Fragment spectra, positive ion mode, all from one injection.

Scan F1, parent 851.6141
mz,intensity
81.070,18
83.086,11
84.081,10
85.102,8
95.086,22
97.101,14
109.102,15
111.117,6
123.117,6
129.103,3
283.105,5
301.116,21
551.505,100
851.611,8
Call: Fragment formulas: 551.505 C35H67O4+, 95.086 C7H11+. [M+H]+ of C44H87N2O11P; a weak lead is CCCCCCCCCCCCCCCCC(=O)OCC(COP(=O)(O)OCC(O)COC(=O)C(N)CCCCN)OC(=O)CCCCCCCCCCCCCC or something close to it. Class: Glycerophospholipids. Estimated probability 0.52. tR 5.3 min.
Ranked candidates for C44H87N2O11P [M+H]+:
CCC(C)CCCCCCCCCCCCC(=O)OCC(COP(=O)(O)OCC(O)COC(=O)C(N)CCCCN)OC(=O)CCCCCCCCCCC(C)CC 0.29
CCCCCCCCCCCCCCCC(=O)OCC(COP(=O)(O)OCC(O)COC(=O)C(N)CCCCN)OC(=O)CCCCCCCCCCCCCCC 0.17
CCCCCCCCCCCCCCCCC(=O)OCC(COP(=O)(O)OCC(O)COC(=O)C(N)CCCCN)OC(=O)CCCCCCCCCCCCCC 0.13
other 0.41

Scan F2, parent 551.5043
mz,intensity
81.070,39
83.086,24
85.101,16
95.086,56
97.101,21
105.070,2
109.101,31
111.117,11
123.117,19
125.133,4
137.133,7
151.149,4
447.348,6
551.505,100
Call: Peaks explained: 95.086 C7H11+, 81.070 C6H9+. Ion formula probably C35H67O4+. Class: Glycerolipids. Estimated probability 0.70. tR 5.3 min.

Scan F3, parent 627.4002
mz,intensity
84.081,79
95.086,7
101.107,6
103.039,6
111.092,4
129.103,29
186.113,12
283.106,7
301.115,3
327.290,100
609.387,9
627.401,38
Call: By mass alone: 129.103 C6H13N2O+, 103.039 C4H7O3+, 101.107 C5H13N2+, 95.086 C7H11+, 84.081 C5H10N+. Possible markers: 84.081 (lysine or pipecolate immonium). Ranked ion formulas (unconfirmed): C36H55N2O7+, score 0.45; C29H60N2O10P+, score 0.32; C34H56N2NaO7+, score 0.15. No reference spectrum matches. tR 5.3 min.

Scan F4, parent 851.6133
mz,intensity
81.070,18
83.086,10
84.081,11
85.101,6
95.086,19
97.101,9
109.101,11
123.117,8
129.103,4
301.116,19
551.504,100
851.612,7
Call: Peaks explained: 551.504 C35H67O4+, 95.086 C7H11+. [M+H]+ of C44H87N2O11P; a weak lead is CCCCCCCCCCCCCCCCC(=O)OCC(COP(=O)(O)OCC(O)COC(=O)C(N)CCCCN)OC(=O)CCCCCCCCCCCCCC or something close to it. Class: Glycerophospholipids. Estimated probability 0.52. tR 5.4 min.
Ranked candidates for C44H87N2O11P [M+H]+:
CCC(C)CCCCCCCCCCCCC(=O)OCC(COP(=O)(O)OCC(O)COC(=O)C(N)CCCCN)OC(=O)CCCCCCCCCCC(C)CC 0.29
CCCCCCCCCCCCCCCC(=O)OCC(COP(=O)(O)OCC(O)COC(=O)C(N)CCCCN)OC(=O)CCCCCCCCCCCCCCC 0.17
CCCCCCCCCCCCCCCCC(=O)OCC(COP(=O)(O)OCC(O)COC(=O)C(N)CCCCN)OC(=O)CCCCCCCCCCCCCC 0.13
other 0.41

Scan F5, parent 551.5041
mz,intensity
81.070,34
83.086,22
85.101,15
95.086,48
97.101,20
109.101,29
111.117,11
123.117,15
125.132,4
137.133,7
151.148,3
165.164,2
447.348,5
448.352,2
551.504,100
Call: Peaks explained: 109.101 C8H13+, 95.086 C7H11+, 81.070 C6H9+. Ion formula probably C35H67O4+. Class: Glycerolipids. Estimated probability 0.70. tR 5.4 min.

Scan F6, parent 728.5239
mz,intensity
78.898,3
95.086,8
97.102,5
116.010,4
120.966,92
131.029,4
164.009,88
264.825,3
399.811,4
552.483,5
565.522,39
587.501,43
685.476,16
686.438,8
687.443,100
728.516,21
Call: Assigned ions: 587.501 C36H68NaO4+, 565.522 C36H69O4+, 164.009 C2H8NNaO4P+, 95.086 C7H11+. Ion formula probably C38H76NNaO8P+. tR 5.5 min.

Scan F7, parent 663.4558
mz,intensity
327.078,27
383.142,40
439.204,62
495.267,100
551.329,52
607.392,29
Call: Neutral losses: C4H8 to 607.392. [M+H]+ of C42H63O4P; best candidate, uncertain: Tris(2,4-di-tert-butylphenyl)phosphate, CC(C)(C)c1ccc(OP(=O)(Oc2ccc(C(C)(C)C)cc2C(C)(C)C)Oc2ccc(C(C)(C)C)cc2C(C)(C)C)c(C(C)(C)C)c1. Class: Organic phosphoric acids and derivatives. Estimated probability 0.63. tR 5.5 min.
Ranked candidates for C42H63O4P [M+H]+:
Tris(2,4-di-tert-butylphenyl)phosphate, CC(C)(C)c1ccc(OP(=O)(Oc2ccc(C(C)(C)C)cc2C(C)(C)C)Oc2ccc(C(C)(C)C)cc2C(C)(C)C)c(C(C)(C)C)c1 0.63
tris(3,5-ditert-butylphenyl) phosphate, CC(C)(C)c1cc(OP(=O)(Oc2cc(C(C)(C)C)cc(C(C)(C)C)c2)Oc2cc(C(C)(C)C)cc(C(C)(C)C)c2)cc(C(C)(C)C)c1 0.04
other 0.33

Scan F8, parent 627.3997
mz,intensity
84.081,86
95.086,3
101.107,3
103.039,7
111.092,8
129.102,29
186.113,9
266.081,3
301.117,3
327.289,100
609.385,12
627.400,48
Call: By mass alone: 129.102 C6H13N2O+, 111.092 C6H11N2+, 103.039 C4H7O3+, 84.081 C5H10N+. Possible markers: 84.081 (lysine or pipecolate immonium). Ranked ion formulas (unconfirmed): C29H60N2O10P+, score 0.43; C34H56N2NaO7+, score 0.35; C36H55N2O7+, score 0.16. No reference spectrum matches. tR 5.5 min.

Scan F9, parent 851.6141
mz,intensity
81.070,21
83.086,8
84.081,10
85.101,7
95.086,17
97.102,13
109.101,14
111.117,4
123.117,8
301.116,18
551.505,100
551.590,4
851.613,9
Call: Peaks explained: 551.505 C35H67O4+, 301.116 C9H22N2O7P+, 109.101 C8H13+, 97.102 C7H13+, 95.086 C7H11+, 81.070 C6H9+. [M+H]+ of C44H87N2O11P; a weak lead is CCCCCCCCCCCCCCCCC(=O)OCC(COP(=O)(O)OCC(O)COC(=O)C(N)CCCCN)OC(=O)CCCCCCCCCCCCCC or something close to it. Class: Glycerophospholipids. Estimated probability 0.52. tR 5.6 min.
Ranked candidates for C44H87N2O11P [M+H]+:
CCC(C)CCCCCCCCCCCCC(=O)OCC(COP(=O)(O)OCC(O)COC(=O)C(N)CCCCN)OC(=O)CCCCCCCCCCC(C)CC 0.29
CCCCCCCCCCCCCCCC(=O)OCC(COP(=O)(O)OCC(O)COC(=O)C(N)CCCCN)OC(=O)CCCCCCCCCCCCCCC 0.17
CCCCCCCCCCCCCCCCC(=O)OCC(COP(=O)(O)OCC(O)COC(=O)C(N)CCCCN)OC(=O)CCCCCCCCCCCCCC 0.13
other 0.41

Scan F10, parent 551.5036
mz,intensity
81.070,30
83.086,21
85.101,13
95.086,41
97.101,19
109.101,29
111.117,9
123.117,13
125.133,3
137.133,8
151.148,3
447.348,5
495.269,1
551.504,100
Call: Peaks explained: 95.086 C7H11+, 81.070 C6H9+. Ion formula probably C35H67O4+. Class: Glycerolipids. Estimated probability 0.70. tR 5.6 min.

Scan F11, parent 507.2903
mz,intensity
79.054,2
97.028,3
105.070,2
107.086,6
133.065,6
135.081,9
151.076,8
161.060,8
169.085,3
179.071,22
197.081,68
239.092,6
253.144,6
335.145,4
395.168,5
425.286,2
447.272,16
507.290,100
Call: By mass alone: 151.076 C9H11O2+, 135.081 C9H11O+, 107.086 C8H11+. Formula: undetermined. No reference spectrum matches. tR 5.7 min.

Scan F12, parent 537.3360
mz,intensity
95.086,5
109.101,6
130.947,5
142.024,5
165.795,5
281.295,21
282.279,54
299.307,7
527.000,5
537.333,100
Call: By mass alone: 109.101 C8H13+, 95.086 C7H11+. Formula: undetermined. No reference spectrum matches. tR 5.7 min.

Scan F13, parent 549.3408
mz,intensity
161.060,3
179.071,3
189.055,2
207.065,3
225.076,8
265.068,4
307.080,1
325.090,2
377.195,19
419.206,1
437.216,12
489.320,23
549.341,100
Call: Neutral losses: C2H4O2 to 489.320. Ranked ion formulas (unconfirmed): C29H50NaO8+, score 0.49; C26H54KO9+, score 0.09. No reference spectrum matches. tR 5.7 min.

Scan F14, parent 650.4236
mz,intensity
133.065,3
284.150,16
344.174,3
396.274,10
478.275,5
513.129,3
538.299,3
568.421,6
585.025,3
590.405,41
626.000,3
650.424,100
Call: Likely formula C34H61NO9 ([M+Na]+, ion C34H61NNaO9+). Estimated probability 0.81. tR 5.8 min.

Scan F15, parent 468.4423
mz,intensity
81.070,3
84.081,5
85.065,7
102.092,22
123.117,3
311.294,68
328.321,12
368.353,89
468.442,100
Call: Peaks explained: 368.353 C23H46NO2+, 328.321 C20H42NO2+, 311.294 C20H39O2+, 102.092 C5H12NO+. Likely CCCCCCCCCCCCCCCCCC(=O)OCCN1C(C)(C)CC(O)CC1(C)C or a close isomer (C29H57NO3, [M+H]+). Class: Fatty Acyls. Estimated probability 0.71. tR 5.8 min.
Ranked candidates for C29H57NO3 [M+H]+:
CCCCCCCCCCCCCCCCCC(=O)OCCN1C(C)(C)CC(O)CC1(C)C 0.71
other 0.29

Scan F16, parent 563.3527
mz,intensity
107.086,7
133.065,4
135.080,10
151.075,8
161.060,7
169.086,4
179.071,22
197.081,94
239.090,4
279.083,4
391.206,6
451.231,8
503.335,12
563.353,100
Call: By mass alone: 135.080 C9H11O+, 107.086 C8H11+. Ranked ion formulas (unconfirmed): C27H51N2O10+, score 0.09. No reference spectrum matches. tR 5.9 min.

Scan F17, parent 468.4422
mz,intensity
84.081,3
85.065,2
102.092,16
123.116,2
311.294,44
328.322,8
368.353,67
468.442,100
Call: Peaks explained: 368.353 C23H46NO2+, 328.322 C20H42NO2+, 311.294 C20H39O2+, 102.092 C5H12NO+. Likely CCCCCCCCCCCCCCCCCC(=O)OCCN1C(C)(C)CC(O)CC1(C)C or a close isomer (C29H57NO3, [M+H]+). Class: Fatty Acyls. Estimated probability 0.71. tR 5.9 min.
Ranked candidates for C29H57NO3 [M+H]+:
CCCCCCCCCCCCCCCCCC(=O)OCCN1C(C)(C)CC(O)CC1(C)C 0.71
other 0.29

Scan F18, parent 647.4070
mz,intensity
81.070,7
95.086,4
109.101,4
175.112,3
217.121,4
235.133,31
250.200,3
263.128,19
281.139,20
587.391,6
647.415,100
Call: By mass alone: 109.101 C8H13+, 95.086 C7H11+, 81.070 C6H9+. Formula: undetermined. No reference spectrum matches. tR 5.9 min.

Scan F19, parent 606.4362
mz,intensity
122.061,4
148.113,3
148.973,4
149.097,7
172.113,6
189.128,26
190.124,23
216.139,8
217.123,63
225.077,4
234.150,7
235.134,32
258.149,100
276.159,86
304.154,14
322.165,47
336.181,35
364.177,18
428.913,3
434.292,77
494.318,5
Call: By mass alone: 172.113 C12H14N+. Ranked ion formulas (unconfirmed): C35H60NO7+, score 0.42. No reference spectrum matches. tR 6.1 min.

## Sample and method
Source: Bacillus subtilis
Instrument: Q Exactive
Genotype: surfactin (srf) cluster knockout
Study: IIN - Bacillus subtilis delta-SRF
Tags: Metabolomics, Surfactine, Bacillus subtilis, Ion Identity Networking
Accession: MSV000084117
